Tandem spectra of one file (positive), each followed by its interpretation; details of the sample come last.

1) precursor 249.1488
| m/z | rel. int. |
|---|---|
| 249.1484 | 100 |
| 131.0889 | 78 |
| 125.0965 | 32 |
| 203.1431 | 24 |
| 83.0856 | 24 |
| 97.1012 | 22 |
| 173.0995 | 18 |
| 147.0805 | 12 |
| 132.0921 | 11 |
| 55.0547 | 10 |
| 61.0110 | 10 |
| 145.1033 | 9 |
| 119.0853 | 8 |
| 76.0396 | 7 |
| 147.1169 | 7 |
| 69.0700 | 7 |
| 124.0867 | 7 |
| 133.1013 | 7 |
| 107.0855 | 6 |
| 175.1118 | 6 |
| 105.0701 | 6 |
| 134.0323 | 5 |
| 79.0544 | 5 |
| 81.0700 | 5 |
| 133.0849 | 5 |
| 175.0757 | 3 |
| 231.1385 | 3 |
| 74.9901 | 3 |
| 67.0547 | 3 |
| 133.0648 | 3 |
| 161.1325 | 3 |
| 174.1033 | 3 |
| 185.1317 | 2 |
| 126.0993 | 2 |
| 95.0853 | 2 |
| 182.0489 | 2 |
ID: Precursor loses CH2O2 to 203.1431. Peaks explained: 203.1431 C14H19O+, 125.0965 C8H13O+, 97.1012 C7H13+, 83.0856 C6H11+. Composition C15H21O3+; not identified further. (p = 0.99). RT = 3.7 min

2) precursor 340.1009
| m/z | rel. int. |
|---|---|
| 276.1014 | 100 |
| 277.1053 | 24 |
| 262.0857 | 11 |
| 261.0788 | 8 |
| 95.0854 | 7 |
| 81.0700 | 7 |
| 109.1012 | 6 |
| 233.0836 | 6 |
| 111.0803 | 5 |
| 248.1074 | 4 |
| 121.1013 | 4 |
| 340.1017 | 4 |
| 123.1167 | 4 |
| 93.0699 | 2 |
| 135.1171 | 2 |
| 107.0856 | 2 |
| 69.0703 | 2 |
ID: By mass alone: 109.1012 C8H13+, 95.0854 C7H11+, 81.0700 C6H9+. Ranked ion formulas (unconfirmed): C19H18NO3S+ (95% of fragment height). RT = 3.8 min

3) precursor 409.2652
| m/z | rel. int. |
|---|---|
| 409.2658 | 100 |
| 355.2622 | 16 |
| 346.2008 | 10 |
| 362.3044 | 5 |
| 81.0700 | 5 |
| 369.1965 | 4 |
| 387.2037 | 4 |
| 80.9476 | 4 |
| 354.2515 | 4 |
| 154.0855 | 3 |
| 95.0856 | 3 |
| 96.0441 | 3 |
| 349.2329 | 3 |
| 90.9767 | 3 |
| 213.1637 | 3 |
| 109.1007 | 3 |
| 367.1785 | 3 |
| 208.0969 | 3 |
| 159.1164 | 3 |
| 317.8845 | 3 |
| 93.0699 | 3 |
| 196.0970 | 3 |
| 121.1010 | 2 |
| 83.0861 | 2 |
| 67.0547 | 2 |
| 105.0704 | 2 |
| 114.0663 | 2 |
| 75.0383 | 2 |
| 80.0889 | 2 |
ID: By mass alone: 159.1164 C12H15+, 109.1007 C8H13+, 95.0856 C7H11+, 93.0699 C7H9+, 81.0700 C6H9+. RT = 4.1 min

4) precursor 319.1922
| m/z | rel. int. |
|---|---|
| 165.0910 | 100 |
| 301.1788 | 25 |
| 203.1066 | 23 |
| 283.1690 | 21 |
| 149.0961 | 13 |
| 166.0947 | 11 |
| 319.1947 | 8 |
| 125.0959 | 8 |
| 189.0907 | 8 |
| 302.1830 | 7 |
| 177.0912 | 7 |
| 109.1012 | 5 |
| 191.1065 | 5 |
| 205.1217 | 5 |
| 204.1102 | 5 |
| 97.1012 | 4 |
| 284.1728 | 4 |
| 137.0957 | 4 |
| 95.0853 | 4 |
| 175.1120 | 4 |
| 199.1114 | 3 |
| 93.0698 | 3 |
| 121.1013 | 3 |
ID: Assigned ions: 301.1788 C19H25O3+, 283.1690 C19H23O2+, 203.1066 C13H15O2+, 165.0910 C10H13O2+, 149.0961 C10H13O+, 125.0959 C8H13O+. Likely formula C19H26O4 ([M+H]+, ion C19H27O4+). (p = 0.85). RT = 4.3 min.
Ranked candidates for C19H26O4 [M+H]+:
- Cc1c(C)c2c(c(C)c1O)C=CC(C)(CCCC(C)C(=O)O)O2 (in silico), p=0.12
- other, p=0.88

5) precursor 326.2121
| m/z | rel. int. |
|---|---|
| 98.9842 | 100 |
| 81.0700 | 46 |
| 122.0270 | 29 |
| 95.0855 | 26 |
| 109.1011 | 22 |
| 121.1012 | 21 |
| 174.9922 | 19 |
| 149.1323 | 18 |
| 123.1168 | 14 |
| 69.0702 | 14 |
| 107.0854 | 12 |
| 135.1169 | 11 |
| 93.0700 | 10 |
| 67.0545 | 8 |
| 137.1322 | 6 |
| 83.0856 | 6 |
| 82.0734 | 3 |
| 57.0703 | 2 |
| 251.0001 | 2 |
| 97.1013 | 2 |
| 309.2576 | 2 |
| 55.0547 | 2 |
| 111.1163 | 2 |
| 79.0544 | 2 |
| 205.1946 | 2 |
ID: Fragments: 122.0270 C3H8NO2S+, 95.0855 C7H11+, 81.0700 C6H9+. Composition C18H32NO2S+; not identified further. Class: Prenol lipids. (p = 1.00). RT = 4.6 min

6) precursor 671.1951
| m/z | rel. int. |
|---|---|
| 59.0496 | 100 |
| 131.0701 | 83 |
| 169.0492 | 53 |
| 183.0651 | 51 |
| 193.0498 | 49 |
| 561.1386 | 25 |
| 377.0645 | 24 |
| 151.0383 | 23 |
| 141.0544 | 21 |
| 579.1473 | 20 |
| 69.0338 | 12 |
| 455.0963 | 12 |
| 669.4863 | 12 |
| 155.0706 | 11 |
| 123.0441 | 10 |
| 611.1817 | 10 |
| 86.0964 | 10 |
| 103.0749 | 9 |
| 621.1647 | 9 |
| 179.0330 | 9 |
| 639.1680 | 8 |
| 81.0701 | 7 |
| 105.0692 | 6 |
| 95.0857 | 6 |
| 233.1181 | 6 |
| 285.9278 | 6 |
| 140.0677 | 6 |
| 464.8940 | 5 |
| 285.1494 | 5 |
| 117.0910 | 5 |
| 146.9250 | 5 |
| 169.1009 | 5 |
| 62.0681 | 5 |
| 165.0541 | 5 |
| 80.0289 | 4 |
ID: Fragment formulas: 561.1386 C30H25O11+, 193.0498 C10H9O4+, 183.0651 C9H11O4+, 169.0492 C8H9O4+, 131.0701 C6H11O3+, 59.0496 C3H7O+. Tentative composition C33H35O15+. (p = 0.56). RT = 4.9 min

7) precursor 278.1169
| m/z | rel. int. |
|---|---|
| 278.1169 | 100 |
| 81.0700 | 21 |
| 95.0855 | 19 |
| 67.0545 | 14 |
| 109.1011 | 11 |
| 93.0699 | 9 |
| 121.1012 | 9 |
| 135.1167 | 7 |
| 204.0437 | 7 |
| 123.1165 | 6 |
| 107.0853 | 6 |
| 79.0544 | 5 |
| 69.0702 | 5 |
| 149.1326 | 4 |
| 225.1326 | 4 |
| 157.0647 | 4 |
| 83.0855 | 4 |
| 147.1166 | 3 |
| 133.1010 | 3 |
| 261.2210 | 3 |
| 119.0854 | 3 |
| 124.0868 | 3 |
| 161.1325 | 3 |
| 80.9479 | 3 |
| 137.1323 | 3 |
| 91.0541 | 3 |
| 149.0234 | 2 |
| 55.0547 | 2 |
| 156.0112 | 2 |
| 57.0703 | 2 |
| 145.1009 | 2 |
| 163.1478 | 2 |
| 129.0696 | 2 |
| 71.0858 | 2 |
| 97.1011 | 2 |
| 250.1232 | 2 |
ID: Ranked ion formulas (unconfirmed): C18H16NO2+ (89% of fragment height). Top candidate: [M+H]+ of C18H15NO2. If C18H16NO2+: fragments: 93.0699 C7H9+, 81.0700 C6H9+, 67.0545 C5H7+. RT = 4.9 min

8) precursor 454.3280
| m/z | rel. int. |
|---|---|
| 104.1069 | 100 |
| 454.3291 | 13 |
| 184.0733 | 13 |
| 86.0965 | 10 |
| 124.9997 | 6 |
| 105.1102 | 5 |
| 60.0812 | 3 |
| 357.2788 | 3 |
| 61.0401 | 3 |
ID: Fragment formulas: 184.0733 C5H15NO4P+, 104.1069 C5H14NO+, 86.0965 C5H12N+. Probably LPC O-14:0, C22H48NO6P, as [M+H]+. (p = 0.79). RT = 4.9 min

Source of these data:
Species: Mus musculus
MS platform: Q Exactive
Strain: C57BL/6N
Material: feces
Method: C18 UHPLC, Q Exactive, positive mode
Study: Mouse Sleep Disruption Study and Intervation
Tags: Sleep Disruption
